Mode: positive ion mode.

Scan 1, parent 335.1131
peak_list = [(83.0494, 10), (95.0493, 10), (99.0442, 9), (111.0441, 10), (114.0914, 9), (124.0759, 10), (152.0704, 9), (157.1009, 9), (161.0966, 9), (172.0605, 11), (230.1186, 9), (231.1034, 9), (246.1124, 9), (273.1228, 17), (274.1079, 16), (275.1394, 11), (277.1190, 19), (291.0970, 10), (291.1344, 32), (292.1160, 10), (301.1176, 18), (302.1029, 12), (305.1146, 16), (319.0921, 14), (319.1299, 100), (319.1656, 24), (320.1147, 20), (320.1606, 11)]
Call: Small ions: 172.0605 C7H10NO4+, 157.1009 C12H13+, 152.0704 C8H10NO2+, 124.0759 C7H10NO+, 114.0914 C6H12NO+, 111.0441 C6H7O2+, 99.0442 C5H7O2+, 95.0493 C6H7O+, 83.0494 C5H7O+. RT 2.8 min.

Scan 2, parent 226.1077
peak_list = [(81.0701, 8, "C6H9+"), (84.0810, 8, "C5H10N+"), (91.0543, 5, "C7H7+"), (98.0602, 6, "C5H8NO+"), (108.0809, 21, "C7H10N+"), (109.0649, 32, "C7H9O+"), (120.0446, 6, "C7H6NO+"), (123.0806, 8, "C8H11O+"), (124.0758, 9, "C7H10NO+"), (126.0553, 8, "C6H8NO2+"), (126.0914, 63, "C7H12NO+"), (127.0754, 14, "C7H11O2+"), (134.0600, 6, "C8H8NO+"), (137.0598, 47, "C8H9O2+"), (138.0914, 8, "C8H12NO+"), (152.0706, 20, "C8H10NO2+"), (166.0862, 18, "C9H12NO2+"), (176.0345, 17), (180.1013, 14, "C10H14NO2+"), (184.0969, 6, "C9H14NO3+"), (190.0857, 5, "C11H12NO2+"), (194.0450, 100), (194.0809, 11, "C10H12NO3+"), (208.0618, 16), (208.0969, 70, "C11H14NO3+"), (208.1338, 11), (209.0805, 11, "C11H13O4+"), (226.1065, 100, "C11H16NO4+ (precursor)")]
Call: Ion C11H16NO4+, likely [M+H]+ of C11H15NO4; structure open. (p = 0.92). RT 3.0 min.

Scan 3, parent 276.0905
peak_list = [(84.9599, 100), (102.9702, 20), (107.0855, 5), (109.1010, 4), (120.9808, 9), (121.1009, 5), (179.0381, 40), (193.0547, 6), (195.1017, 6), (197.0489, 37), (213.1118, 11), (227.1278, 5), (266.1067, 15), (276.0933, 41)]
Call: Small ions: 121.1009 C9H13+, 107.0855 C8H11+. RT 7.9 min.

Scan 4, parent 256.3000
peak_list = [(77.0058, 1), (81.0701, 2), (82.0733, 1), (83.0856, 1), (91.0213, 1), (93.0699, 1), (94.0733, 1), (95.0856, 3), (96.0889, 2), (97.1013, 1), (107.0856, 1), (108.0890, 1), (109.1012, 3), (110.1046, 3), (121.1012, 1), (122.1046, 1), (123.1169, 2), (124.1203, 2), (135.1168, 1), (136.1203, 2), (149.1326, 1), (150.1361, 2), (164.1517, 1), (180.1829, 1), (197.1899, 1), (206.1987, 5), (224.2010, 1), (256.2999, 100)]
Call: Tentative composition C17H38N+. This spectrum alone may not be enough to confirm it. RT 9.8 min.

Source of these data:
Source given for the study: environmental samples
MS platform: Q Exactive
Preparation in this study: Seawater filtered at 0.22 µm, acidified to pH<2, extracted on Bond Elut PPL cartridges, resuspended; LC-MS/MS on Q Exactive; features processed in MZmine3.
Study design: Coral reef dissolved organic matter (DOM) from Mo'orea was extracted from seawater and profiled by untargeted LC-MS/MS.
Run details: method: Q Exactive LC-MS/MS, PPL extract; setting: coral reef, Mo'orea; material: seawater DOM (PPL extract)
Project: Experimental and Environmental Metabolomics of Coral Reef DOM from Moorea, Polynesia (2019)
Tags: Dissolved organic matter, DOM, Marine metabolomics, Coral reef
